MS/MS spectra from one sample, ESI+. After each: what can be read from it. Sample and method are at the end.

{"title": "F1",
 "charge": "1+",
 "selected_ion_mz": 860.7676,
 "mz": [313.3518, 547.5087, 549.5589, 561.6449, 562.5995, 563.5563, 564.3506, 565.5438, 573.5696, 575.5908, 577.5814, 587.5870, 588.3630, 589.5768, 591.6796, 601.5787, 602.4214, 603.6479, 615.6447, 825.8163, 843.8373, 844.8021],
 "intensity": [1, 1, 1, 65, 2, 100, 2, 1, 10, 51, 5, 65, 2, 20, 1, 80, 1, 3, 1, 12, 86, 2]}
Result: Best ion formula, uncertain: C54H102NO6+. A better scan would help confirm this. Elutes at 27.5 min.

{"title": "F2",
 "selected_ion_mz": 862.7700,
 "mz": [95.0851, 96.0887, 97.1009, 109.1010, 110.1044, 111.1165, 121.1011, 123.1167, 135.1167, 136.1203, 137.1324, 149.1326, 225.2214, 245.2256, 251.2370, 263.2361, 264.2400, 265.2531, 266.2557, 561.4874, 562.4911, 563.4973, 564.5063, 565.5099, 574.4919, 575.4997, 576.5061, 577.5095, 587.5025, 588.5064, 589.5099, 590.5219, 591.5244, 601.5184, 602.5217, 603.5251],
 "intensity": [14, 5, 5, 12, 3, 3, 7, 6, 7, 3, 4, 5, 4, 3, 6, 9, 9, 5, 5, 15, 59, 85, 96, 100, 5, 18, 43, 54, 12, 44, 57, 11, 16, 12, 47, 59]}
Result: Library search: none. No confident formula. Fragments with one fitting formula: 149.1326 C11H17+, 135.1167 C10H15+, 123.1167 C9H15+, 121.1011 C9H13+, 109.1010 C8H13+, 97.1009 C7H13+, 95.0851 C7H11+. Elutes at 27.6 min.

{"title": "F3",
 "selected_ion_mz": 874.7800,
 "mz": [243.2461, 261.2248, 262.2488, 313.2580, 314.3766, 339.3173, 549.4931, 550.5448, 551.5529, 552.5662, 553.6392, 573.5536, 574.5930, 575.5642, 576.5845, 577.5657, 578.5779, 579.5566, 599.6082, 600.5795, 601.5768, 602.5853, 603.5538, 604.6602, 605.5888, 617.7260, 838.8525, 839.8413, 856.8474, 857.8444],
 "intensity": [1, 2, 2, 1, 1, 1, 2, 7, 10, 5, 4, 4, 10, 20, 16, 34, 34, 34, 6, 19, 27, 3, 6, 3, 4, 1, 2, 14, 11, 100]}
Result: Best ion formula, uncertain: C55H104NO6+. A better scan would help confirm this. Elutes at 27.6 min.

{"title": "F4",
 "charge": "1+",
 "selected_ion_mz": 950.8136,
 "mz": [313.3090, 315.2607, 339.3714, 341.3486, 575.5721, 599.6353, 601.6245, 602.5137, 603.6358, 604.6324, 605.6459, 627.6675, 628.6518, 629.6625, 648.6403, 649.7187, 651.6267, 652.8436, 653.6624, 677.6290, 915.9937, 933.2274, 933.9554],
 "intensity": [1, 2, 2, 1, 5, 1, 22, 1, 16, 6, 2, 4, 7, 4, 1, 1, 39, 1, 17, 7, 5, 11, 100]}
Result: Ion formula C61H108NO6+; adduct and structure open. A better scan would help confirm this. Some main peaks are unassigned, so the spectrum may be mixed. Elutes at 27.6 min.

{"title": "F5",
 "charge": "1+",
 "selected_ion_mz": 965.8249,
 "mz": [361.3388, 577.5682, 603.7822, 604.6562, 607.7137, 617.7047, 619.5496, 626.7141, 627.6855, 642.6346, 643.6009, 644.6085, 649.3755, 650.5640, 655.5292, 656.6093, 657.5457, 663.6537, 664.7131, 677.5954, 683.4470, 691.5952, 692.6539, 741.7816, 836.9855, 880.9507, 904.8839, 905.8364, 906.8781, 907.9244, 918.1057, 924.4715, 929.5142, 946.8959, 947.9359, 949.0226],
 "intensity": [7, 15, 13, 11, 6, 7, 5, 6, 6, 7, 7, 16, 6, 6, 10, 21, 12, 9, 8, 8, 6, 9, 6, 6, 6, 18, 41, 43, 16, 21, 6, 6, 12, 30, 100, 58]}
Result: Best ion formula, uncertain: C61H109N2O6+. This ion alone may not settle the call. Elutes at 27.6 min.

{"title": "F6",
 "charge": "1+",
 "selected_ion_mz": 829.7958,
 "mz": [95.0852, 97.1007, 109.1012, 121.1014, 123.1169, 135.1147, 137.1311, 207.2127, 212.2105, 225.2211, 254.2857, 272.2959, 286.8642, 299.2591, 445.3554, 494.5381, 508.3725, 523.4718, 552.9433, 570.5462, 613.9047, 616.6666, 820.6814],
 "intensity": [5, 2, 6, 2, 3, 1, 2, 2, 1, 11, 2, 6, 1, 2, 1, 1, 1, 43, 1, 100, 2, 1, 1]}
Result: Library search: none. No confident formula. Fragments with one fitting formula: 109.1012 C8H13+, 95.0852 C7H11+. Elutes at 27.7 min.

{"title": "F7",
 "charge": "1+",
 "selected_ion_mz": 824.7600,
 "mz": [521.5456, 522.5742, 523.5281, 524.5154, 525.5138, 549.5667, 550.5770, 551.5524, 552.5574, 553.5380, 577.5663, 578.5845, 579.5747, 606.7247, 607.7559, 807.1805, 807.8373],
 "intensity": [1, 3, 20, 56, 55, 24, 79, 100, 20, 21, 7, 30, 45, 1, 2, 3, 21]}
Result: Best ion formula, uncertain: C51H100NO6+. What was isolated is the M+2 isotope of that ion. Elutes at 27.8 min.

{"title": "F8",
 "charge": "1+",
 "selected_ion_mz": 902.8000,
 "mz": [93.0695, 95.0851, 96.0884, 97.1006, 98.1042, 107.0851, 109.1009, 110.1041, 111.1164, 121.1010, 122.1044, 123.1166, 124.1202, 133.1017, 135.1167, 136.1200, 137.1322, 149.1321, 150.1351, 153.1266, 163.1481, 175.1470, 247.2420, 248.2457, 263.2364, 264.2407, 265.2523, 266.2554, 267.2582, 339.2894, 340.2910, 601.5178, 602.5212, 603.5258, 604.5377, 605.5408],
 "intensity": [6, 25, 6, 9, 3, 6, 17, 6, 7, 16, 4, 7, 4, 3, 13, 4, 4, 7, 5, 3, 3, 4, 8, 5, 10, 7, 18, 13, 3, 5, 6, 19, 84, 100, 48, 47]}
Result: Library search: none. No confident formula. Fragments with one fitting formula: 149.1321 C11H17+, 135.1167 C10H15+, 123.1166 C9H15+, 121.1010 C9H13+, 111.1164 C8H15+, 109.1009 C8H13+, 107.0851 C8H11+, 97.1006 C7H13+, 95.0851 C7H11+, 93.0695 C7H9+. Elutes at 27.8 min.

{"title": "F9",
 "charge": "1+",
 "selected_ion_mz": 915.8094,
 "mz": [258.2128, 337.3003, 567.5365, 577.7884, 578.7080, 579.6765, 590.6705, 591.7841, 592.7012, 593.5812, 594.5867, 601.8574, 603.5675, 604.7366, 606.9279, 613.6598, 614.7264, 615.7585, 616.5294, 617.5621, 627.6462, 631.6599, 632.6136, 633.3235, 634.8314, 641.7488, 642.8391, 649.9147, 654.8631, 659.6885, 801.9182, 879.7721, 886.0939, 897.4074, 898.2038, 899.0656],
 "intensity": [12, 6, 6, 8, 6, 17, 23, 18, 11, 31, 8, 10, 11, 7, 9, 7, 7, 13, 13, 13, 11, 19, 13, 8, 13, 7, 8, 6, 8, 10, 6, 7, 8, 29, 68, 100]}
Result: Best ion formula, uncertain: C57H107N2O6+. This ion alone may not settle the call. Elutes at 27.8 min.

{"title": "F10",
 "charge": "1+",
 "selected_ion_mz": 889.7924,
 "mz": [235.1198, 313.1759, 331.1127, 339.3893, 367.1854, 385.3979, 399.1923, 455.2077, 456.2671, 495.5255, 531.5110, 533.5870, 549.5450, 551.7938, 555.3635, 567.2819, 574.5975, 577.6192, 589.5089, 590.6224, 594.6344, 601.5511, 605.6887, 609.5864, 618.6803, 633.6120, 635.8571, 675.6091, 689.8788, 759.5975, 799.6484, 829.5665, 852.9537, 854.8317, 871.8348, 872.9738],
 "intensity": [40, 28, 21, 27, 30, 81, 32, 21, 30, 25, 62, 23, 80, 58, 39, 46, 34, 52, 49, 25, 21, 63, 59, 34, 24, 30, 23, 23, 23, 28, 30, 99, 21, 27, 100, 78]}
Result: Best ion formula, uncertain: C55H105N2O6+. This ion alone may not settle the call. Elutes at 27.8 min.

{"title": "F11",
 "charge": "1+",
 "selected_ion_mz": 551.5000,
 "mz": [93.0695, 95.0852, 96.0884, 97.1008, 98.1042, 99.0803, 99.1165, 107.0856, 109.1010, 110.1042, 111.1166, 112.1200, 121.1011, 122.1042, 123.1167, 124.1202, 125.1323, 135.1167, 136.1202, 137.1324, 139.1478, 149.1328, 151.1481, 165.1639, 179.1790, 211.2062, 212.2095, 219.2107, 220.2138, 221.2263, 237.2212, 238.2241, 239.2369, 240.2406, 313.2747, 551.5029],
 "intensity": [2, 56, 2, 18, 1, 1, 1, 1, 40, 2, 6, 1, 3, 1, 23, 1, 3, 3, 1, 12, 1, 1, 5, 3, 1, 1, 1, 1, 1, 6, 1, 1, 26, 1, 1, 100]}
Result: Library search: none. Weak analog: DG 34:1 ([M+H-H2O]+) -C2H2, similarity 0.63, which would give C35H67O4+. Ranked ion formulas (unconfirmed): C35H67O4+, score 0.46. Fragments with one fitting formula: 165.1639 C12H21+, 151.1481 C11H19+, 137.1324 C10H17+, 135.1167 C10H15+, 125.1323 C9H17+, 123.1167 C9H15+, 121.1011 C9H13+, 111.1166 C8H15+, 109.1010 C8H13+, 97.1008 C7H13+, 95.0852 C7H11+. Elutes at 27.8 min.

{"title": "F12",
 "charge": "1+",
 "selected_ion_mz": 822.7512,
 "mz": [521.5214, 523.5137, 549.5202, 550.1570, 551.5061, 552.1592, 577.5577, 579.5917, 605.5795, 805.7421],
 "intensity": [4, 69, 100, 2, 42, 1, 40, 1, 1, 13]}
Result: Best ion formula, uncertain: C51H100NO6+. A better scan would help confirm this. Elutes at 27.9 min.

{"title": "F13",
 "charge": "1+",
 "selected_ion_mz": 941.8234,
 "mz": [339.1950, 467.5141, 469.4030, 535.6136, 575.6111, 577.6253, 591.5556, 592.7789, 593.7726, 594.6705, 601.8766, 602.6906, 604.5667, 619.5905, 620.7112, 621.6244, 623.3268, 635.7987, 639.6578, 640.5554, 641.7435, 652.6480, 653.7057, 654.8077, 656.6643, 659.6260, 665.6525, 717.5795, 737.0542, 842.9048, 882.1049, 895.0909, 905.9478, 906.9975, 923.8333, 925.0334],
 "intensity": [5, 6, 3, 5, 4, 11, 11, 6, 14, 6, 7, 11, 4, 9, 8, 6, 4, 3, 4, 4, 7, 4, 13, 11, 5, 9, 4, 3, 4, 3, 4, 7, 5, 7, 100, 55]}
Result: Best ion formula, uncertain: C59H109N2O6+. This ion alone may not settle the call. Elutes at 27.9 min.

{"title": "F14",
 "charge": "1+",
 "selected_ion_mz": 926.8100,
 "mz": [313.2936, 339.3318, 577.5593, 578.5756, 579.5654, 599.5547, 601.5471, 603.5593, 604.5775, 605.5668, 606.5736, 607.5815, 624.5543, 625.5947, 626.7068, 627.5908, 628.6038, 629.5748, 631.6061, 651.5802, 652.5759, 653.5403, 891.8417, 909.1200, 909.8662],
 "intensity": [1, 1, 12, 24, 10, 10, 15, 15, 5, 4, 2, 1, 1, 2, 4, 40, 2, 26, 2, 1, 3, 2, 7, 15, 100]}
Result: Best ion formula, uncertain: C59H106NO6+. What was isolated is the M+2 isotope of that ion. Elutes at 27.9 min.

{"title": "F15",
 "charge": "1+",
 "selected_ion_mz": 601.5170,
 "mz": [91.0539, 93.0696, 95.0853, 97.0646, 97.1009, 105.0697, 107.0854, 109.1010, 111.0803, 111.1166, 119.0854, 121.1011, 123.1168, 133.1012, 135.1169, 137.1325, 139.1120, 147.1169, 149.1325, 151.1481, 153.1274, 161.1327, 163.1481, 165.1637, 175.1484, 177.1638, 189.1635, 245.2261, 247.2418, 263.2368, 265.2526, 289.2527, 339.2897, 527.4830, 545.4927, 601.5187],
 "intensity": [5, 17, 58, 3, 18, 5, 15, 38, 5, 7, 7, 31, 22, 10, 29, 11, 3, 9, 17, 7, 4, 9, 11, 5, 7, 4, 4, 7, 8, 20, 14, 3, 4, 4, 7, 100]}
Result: Best ion formula, uncertain: C39H69O4+. Estimated probability 0.85. Elutes at 28.0 min.
Fragment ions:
91.0539 C7H7+
93.0696 C7H9+
95.0853 C7H11+
97.0646 C6H9O+
97.1009 C7H13+
105.0697 C8H9+
107.0854 C8H11+
109.1010 C8H13+
111.0803 C7H11O+
111.1166 C8H15+
119.0854 C9H11+
121.1011 C9H13+
123.1168 C9H15+
133.1012 C10H13+
135.1169 C10H15+
137.1325 C10H17+
139.1120 C9H15O+
147.1169 C11H15+
149.1325 C11H17+
151.1481 C11H19+
153.1274 C10H17O+
161.1327 C12H17+
163.1481 C12H19+
165.1637 C12H21+
175.1484 C13H19+
177.1638 C13H21+
189.1635 C14H21+
245.2261 C18H29+
247.2418 C18H31+
263.2368 C18H31O+
265.2526 C18H33O+
289.2527 C20H33O+
339.2897 C21H39O3+
527.4830 C36H63O2+ (C3H6O2 lost)
545.4927 C36H65O3+ (C3H4O lost)
601.5187 C39H69O4+ precursor

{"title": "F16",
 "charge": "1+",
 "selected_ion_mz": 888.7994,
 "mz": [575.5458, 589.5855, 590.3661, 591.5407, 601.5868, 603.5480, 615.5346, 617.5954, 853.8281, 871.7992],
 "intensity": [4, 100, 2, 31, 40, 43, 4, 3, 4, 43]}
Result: Best ion formula, uncertain: C56H106NO6+. Elutes at 28.0 min.

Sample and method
Mass spectrometer: LTQ Velos ETD
Study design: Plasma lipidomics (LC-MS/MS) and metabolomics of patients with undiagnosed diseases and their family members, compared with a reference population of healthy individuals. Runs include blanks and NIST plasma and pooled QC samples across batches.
Run type: pooled QC
Method: LC-MS/MS lipidomics, positive mode
Study: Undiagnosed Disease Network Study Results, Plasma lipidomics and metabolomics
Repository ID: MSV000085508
